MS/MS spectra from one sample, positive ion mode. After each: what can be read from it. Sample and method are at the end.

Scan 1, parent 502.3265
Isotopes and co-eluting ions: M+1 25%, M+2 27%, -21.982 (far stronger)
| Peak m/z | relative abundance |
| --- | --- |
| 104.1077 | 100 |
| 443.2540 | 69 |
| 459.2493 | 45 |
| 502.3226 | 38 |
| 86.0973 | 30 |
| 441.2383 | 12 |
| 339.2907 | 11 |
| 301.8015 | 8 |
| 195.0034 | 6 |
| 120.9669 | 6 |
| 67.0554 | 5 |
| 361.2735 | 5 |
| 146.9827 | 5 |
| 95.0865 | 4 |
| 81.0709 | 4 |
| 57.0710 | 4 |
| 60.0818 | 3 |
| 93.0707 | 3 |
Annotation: Peaks explained: 339.2907 C21H39O3+, 195.0034 C3H9NaO6P+, 146.9827 C2H5NaO4P+, 104.1077 C5H14NO+, 86.0973 C5H12N+, 67.0554 C5H7+. Likely formula C24H50NO6P ([M+Na]+, ion C24H50NNaO6P+). Class: Glycerophospholipids. Confidence 0.95. Retention 102 s. CE 40.

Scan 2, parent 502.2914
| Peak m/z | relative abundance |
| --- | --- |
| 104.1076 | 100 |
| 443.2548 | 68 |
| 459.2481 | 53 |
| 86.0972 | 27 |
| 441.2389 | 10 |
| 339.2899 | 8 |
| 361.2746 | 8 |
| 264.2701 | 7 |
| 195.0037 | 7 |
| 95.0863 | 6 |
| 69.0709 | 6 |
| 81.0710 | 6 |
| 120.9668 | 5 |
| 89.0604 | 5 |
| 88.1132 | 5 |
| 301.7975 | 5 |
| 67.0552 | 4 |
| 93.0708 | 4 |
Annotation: Peaks explained: 443.2548 C21H41NaO6P+, 104.1076 C5H14NO+, 86.0972 C5H12N+. Probably LPE 18:1, C23H46NO7P, as [M+Na]+. Confidence 0.84. The spectrum may be mixed. Retention 102 s. CE 40.

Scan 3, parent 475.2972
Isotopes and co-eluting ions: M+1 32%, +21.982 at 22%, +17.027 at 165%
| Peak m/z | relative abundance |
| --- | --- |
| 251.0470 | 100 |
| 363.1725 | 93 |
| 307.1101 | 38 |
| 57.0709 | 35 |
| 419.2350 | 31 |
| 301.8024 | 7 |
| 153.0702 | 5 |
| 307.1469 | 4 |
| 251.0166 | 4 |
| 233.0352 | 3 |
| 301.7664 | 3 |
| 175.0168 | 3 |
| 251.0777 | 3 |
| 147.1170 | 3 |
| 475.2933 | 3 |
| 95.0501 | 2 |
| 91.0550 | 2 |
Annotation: Tentative composition C28H44O4P+. This ion alone may not settle the call. Retention 102 s. CE 40.

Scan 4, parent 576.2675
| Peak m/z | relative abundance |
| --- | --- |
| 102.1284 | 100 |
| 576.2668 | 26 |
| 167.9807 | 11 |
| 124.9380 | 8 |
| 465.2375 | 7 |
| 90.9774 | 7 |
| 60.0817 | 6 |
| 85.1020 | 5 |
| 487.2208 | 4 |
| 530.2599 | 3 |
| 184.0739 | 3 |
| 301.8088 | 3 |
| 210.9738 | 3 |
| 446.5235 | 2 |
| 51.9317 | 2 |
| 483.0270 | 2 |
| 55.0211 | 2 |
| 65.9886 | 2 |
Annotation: Fragments with one fitting formula: 102.1284 C6H16N+, 85.1020 C6H13+, 60.0817 C3H10N+. The spectrum may be mixed. Retention 104 s. CE 40.

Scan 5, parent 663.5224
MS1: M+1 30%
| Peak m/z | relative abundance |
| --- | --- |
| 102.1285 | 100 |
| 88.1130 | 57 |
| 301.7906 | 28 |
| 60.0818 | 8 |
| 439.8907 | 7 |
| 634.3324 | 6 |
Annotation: Fragments with one fitting formula: 102.1285 C6H16N+, 88.1130 C5H14N+. Formula candidates: C39H72N2O4P+ (score 0.09, explains 57%). Retention 103 s. CE 40.

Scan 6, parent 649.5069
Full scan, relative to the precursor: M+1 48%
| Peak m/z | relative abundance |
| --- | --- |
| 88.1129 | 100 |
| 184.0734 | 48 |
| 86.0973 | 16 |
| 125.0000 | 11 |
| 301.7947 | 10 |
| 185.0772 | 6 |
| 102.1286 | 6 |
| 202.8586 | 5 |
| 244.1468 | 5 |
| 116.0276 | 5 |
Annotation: Fragments with one fitting formula: 102.1286 C6H16N+, 88.1129 C5H14N+, 86.0973 C5H12N+. Retention 103 s. CE 40.

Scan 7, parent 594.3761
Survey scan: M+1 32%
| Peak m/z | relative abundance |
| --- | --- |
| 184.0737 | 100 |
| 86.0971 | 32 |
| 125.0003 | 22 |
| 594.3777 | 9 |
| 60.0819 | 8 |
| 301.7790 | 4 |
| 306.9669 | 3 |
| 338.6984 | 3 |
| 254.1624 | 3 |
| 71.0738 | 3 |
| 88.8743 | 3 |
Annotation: Fragments: 184.0737 C5H15NO4P+, 125.0003 C2H6O4P+, 86.0971 C5H12N+. Probably PC 21:1;O, C29H57NO9P, as [M]+. Confidence 0.84. Retention 104 s. CE 40.

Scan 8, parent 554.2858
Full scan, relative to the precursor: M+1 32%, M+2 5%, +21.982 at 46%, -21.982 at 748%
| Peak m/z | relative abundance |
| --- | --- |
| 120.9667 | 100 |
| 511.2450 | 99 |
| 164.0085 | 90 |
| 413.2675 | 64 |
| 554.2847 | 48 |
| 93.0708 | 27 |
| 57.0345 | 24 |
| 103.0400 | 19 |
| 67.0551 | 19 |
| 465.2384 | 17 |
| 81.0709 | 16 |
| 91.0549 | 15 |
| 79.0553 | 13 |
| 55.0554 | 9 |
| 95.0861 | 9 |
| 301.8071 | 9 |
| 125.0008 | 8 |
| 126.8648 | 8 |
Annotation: Fragments: 511.2450 C24H41NaO8P+, 413.2675 C24H38NaO4+, 164.0085 C2H8NNaO4P+, 103.0400 C4H7O3+, 93.0708 C7H9+, 57.0345 C3H5O+. Tentative composition C26H46NNaO8P+. Confidence 0.82. Retention 104 s. CE 40.

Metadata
Species: Homo sapiens; Rickettsia parkeri
MS platform: Thermo Q Exactive HF hybrid Orbitrap
Study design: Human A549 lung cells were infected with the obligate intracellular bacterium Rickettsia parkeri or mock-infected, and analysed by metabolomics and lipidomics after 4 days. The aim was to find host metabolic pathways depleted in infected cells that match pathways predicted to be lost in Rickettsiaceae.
Treatment: Rickettsia parkeri infection
Time: 4 days
Material: A549 cells
Strain: A549
Data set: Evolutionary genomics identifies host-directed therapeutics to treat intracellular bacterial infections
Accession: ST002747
